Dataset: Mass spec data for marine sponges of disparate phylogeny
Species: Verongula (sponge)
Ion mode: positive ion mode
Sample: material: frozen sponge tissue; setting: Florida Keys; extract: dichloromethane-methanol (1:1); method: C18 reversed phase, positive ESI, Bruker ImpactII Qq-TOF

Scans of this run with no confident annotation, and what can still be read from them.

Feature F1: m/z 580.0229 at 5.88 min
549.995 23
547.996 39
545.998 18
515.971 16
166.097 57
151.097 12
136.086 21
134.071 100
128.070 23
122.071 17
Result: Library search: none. Ranked ion formulas (unconfirmed): C20H14ClF3N3O12+ (score 0.17, explains 83%); C19H14F3N3O13P+ (score 0.17, explains 83%). Precursor loses CH4O to 547.996. Low-mass fragments fit 166.097 C8H12N3O+, 136.086 C7H10N3+, 134.071 C7H8N3+, 122.071 C6H8N3+.

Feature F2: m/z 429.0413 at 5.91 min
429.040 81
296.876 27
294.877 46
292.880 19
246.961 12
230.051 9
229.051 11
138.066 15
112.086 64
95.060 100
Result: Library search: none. No confident formula. Low-mass fragments fit 138.066 C6H8N3O+, 112.086 C5H10N3+, 95.060 C5H7N2+.

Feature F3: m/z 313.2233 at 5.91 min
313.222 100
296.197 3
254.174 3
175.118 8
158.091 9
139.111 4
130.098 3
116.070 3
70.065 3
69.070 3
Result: C15H29N4O3+; most likely C15H28N4O3 as [M+H]+. No structure assigned. Confidence 0.92.
Peaks: 69.070 = C5H9+; 70.065 = C4H8N+; 116.070 = C5H10NO2+ (C10H19N3O lost); 130.098 = C5H12N3O+ (C10H17NO2 lost); 175.118 = C6H15N4O2+ (C9H14O lost); 254.174 = C12H22N4O2+•; 296.197 = C15H26N3O3+ (NH3 lost); 313.222 = C15H29N4O3+ precursor
